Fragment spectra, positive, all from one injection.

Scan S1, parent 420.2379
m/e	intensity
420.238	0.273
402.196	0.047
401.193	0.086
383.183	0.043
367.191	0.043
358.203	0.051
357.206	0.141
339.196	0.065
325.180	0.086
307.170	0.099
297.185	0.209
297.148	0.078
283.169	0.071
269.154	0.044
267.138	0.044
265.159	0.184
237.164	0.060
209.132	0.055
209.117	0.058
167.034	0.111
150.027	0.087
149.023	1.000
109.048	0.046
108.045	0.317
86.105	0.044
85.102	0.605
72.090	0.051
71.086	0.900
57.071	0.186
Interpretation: Ion formula probably C23H34NO6+. This scan alone may not settle the call. Estimated probability 0.82. Observed at 31.5 min.
Peak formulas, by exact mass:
  m/z 57.071 C4H9+
  m/z 71.086 C5H11+
  m/z 85.102 C6H13+
  m/z 149.023 C8H5O3+
  m/z 167.034 C8H7O4+
  m/z 209.117 C12H17O3+
  m/z 209.132 C16H17+
  m/z 237.164 C18H21+
  m/z 269.154 C18H21O2+
  m/z 283.169 C19H23O2+
  m/z 297.185 C20H25O2+
  m/z 307.170 C21H23O2+
  m/z 325.180 C21H25O3+
  m/z 339.196 C22H27O3+
  m/z 357.206 C22H29O4+
  m/z 358.203 C21H28NO4+
  m/z 367.191 C23H27O4+
  m/z 420.238 C23H34NO6+ (precursor)

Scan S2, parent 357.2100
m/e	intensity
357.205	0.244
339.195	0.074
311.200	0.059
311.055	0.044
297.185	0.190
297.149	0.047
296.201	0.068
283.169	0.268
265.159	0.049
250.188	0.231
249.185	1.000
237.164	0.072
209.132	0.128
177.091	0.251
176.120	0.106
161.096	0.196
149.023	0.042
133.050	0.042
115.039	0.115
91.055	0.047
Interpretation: Ranked ion formulas (unconfirmed): C19H33O4S+ (53% of fragment height). Fragments with one fitting formula: 115.039 C5H7O3+. Observed at 31.1 min.

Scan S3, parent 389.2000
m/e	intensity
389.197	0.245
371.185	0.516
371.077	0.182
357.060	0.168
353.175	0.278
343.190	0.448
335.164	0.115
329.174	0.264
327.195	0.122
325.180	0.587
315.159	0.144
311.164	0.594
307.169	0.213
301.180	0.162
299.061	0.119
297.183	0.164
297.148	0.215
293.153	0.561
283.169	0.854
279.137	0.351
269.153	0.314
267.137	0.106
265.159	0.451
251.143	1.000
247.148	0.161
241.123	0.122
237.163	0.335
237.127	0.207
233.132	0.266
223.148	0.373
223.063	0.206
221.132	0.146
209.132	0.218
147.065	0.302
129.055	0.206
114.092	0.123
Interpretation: Fragments with one fitting formula: 129.055 C6H9O3+, 114.092 C6H12NO+. Observed at 31.2 min.

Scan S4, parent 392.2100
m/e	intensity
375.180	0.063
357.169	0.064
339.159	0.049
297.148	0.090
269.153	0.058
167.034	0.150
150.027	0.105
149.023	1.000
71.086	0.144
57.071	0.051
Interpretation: Ranked ion formulas (unconfirmed): C20H31N3O3P+ (59% of fragment height). If right, neutral C20H30N3O3P, [M+H]+. Assuming C20H31N3O3P+: assigned ions: 71.086 C5H11+, 57.071 C4H9+. Observed at 31.2 min.

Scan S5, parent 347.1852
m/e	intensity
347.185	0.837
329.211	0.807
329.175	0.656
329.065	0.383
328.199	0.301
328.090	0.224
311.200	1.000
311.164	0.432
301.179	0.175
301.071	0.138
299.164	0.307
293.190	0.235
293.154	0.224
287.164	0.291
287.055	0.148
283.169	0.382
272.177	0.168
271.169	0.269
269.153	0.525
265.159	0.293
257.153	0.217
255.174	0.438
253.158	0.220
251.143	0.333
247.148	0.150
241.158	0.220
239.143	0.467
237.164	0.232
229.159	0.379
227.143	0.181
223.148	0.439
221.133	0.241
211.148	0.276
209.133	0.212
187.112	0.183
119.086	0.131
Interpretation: The ion is C20H27O5+. Estimated probability 0.99. Observed at 31.4 min.
Peak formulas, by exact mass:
  m/z 119.086 C9H11+
  m/z 187.112 C13H15O+
  m/z 209.133 C16H17+
  m/z 211.148 C16H19+
  m/z 221.133 C17H17+
  m/z 223.148 C17H19+
  m/z 227.143 C16H19O+
  m/z 229.159 C16H21O+
  m/z 237.164 C18H21+
  m/z 239.143 C17H19O+
  m/z 247.148 C19H19+
  m/z 251.143 C18H19O+
  m/z 255.174 C18H23O+
  m/z 257.153 C17H21O2+
  m/z 265.159 C19H21O+
  m/z 269.153 C18H21O2+
  m/z 287.164 C18H23O3+
  m/z 293.154 C20H21O2+
  m/z 299.164 C19H23O3+
  m/z 311.164 C20H23O3+
  m/z 329.175 C20H25O4+
  m/z 347.185 C20H27O5+ (precursor)

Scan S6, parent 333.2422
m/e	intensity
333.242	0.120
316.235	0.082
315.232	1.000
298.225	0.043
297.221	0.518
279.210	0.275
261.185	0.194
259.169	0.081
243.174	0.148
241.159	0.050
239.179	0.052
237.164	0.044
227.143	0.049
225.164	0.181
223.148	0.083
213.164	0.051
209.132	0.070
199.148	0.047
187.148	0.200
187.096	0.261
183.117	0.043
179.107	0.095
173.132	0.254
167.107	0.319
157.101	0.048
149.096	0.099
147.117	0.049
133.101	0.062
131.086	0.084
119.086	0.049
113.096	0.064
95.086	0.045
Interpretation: Ion C21H33O3+, likely [M+H]+ of C21H32O3; structure open. Observed at 31.0 min.

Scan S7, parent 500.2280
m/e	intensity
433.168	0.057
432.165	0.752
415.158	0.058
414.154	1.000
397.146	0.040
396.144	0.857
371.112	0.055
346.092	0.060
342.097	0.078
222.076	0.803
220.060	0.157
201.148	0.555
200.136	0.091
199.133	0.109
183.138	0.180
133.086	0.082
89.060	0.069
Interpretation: Ion C27H34NO8+, likely [M+H]+ of C27H33NO8; structure open. Estimated probability 0.71. Observed at 31.2 min.
Peak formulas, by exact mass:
  m/z 183.138 C11H19O2+
  m/z 199.133 C11H19O3+
  m/z 201.148 C11H21O3+
  m/z 220.060 C11H10NO4+
  m/z 222.076 C11H12NO4+
  m/z 396.144 C22H22NO6+
  m/z 432.165 C22H26NO8+

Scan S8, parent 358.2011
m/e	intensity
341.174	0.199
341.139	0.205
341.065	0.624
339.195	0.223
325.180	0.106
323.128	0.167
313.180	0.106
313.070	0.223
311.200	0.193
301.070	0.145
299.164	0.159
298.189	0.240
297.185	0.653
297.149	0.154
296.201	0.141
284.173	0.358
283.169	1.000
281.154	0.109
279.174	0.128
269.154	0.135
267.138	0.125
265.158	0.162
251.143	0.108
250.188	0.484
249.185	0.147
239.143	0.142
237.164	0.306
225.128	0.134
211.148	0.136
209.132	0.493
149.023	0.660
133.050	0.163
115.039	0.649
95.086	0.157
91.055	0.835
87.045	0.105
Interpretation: Ion C21H28NO4+, likely [M+NH4]+ of C21H24O4; structure open. Estimated probability 0.77. Observed at 31.1 min.
Peak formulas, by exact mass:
  m/z 87.045 C4H7O2+
  m/z 91.055 C7H7+
  m/z 95.086 C7H11+
  m/z 115.039 C5H7O3+
  m/z 133.050 C5H9O4+
  m/z 149.023 C8H5O3+
  m/z 209.132 C16H17+
  m/z 211.148 C16H19+
  m/z 225.128 C16H17O+
  m/z 237.164 C18H21+
  m/z 239.143 C17H19O+
  m/z 249.185 C16H25O2+
  m/z 251.143 C18H19O+
  m/z 265.158 C19H21O+
  m/z 267.138 C18H19O2+
  m/z 269.154 C18H21O2+
  m/z 281.154 C19H21O2+
  m/z 283.169 C19H23O2+
  m/z 296.201 C20H26NO+
  m/z 297.149 C19H21O3+
  m/z 297.185 C20H25O2+
  m/z 299.164 C19H23O3+
  m/z 313.180 C20H25O3+

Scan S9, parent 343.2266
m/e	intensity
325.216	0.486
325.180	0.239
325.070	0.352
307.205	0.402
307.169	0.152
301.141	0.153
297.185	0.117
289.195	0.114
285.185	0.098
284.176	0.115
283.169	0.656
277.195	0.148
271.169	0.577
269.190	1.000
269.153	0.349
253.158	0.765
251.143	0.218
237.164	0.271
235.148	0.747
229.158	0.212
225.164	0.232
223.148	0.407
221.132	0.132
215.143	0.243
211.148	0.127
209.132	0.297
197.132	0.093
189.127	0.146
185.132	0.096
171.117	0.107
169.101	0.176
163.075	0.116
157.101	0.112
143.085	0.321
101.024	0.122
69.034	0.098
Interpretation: The ion is C22H31O3+. Observed at 31.0 min.

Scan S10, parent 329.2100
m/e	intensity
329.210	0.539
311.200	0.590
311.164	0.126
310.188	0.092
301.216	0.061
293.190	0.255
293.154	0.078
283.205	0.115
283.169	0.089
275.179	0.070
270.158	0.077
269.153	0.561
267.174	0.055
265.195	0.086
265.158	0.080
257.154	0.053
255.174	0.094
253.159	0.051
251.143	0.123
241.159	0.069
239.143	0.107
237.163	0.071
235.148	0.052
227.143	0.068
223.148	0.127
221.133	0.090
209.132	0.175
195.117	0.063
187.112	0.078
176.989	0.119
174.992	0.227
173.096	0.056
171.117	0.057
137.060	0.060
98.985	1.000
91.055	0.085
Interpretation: The ion is C21H29O3+. Observed at 31.3 min.

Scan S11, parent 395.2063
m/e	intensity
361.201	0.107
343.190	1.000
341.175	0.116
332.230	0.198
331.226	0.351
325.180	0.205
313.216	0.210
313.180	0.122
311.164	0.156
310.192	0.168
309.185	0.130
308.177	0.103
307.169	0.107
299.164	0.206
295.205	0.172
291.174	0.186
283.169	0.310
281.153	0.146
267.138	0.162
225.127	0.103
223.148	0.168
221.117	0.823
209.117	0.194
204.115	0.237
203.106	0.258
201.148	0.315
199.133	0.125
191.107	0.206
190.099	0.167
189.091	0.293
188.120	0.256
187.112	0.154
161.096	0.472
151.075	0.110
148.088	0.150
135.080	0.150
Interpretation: Ion formula probably C21H31O7+. Estimated probability 0.61. Observed at 31.3 min.
Peak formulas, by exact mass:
  m/z 135.080 C9H11O+
  m/z 148.088 C10H12O+•
  m/z 151.075 C9H11O2+
  m/z 161.096 C11H13O+
  m/z 187.112 C13H15O+
  m/z 188.120 C13H16O+•
  m/z 189.091 C12H13O2+
  m/z 190.099 C12H14O2+•
  m/z 191.107 C12H15O2+
  m/z 199.133 C11H19O3+
  m/z 201.148 C11H21O3+
  m/z 203.106 C13H15O2+
  m/z 204.115 C13H16O2+•
  m/z 209.117 C12H17O3+
  m/z 221.117 C13H17O3+
  m/z 283.169 C19H23O2+
  m/z 299.164 C19H23O3+
  m/z 311.164 C20H23O3+
  m/z 313.180 C20H25O3+
  m/z 341.175 C21H25O4+

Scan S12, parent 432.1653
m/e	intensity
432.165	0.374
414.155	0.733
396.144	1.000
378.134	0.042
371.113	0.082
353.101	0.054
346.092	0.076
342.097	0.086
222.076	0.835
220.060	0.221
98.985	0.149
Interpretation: Ion C22H26NO8+, likely [M+H]+ of C22H25NO8; structure open. Estimated probability 0.86. Observed at 31.1 min.
Peak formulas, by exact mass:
  m/z 220.060 C11H10NO4+
  m/z 222.076 C11H12NO4+
  m/z 342.097 C18H16NO6+
  m/z 371.113 C20H19O7+
  m/z 378.134 C22H20NO5+
  m/z 396.144 C22H22NO6+
  m/z 414.155 C22H24NO7+
  m/z 432.165 C22H26NO8+ (precursor)

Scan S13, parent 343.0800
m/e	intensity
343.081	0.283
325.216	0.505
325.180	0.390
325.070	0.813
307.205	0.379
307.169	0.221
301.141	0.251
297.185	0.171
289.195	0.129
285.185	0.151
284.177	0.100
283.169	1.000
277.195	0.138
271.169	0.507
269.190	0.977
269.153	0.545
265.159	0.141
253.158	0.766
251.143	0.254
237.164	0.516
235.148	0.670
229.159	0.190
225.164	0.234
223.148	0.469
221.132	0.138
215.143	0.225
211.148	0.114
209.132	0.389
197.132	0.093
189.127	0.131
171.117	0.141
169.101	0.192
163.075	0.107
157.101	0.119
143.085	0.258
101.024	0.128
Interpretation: Ion formula probably C18H15O7+. Another ion of the same compound would help confirm this. Much of the strong signal is not assigned to this ion. Observed at 31.1 min.

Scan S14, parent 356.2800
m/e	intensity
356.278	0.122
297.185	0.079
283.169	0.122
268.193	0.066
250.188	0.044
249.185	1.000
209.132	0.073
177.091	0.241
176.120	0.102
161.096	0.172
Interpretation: Ion C20H38NO4+, likely [M+NH4]+ of C20H34O4; structure open. Observed at 31.2 min.

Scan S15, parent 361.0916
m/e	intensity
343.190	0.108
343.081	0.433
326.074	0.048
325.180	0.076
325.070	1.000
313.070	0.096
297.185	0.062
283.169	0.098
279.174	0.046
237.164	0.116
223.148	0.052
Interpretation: Ranked ion formulas (unconfirmed): C18H17O8+ (40% of fragment height). If right, neutral C18H16O8, [M+H]+. Assuming C18H17O8+: fragment formulas: 343.081 C18H15O7+, 325.070 C18H13O6+, 313.070 C17H13O6+. Losses from the precursor: H2O to 343.081, 2 H2O to 325.070. Observed at 31.1 min.

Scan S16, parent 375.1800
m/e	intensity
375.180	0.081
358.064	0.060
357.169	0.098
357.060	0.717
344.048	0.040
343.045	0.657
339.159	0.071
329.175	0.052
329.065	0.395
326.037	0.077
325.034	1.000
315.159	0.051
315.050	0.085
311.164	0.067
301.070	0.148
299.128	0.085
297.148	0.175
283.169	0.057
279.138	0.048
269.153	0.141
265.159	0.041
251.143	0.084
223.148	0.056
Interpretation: Ion C21H27O6+, likely [M+H]+ of C21H26O6; structure open. Much of the strong signal is not assigned to this ion. Observed at 31.5 min.

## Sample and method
Sample origin: Aspergillus nidulans
MS platform: Q Exactive
Preparation in this study: Organic solvent extracts of fungal cultures analysed by LC-MS/MS on a Q Exactive.
Study design: Aspergillus nidulans wild type is compared with a strain in which the histone deacetylase RpdA is knocked down, to see how HDAC loss changes the secondary metabolome. Three biological replicates of each strain were extracted with organic solvent.
Extract: organic solvent extract
Strain: FGSC A4
Genotype: wild type
Study: Effect of HDAC inhibition on metabolome of Aspergillus nidulans and discovery of many aspercryptins
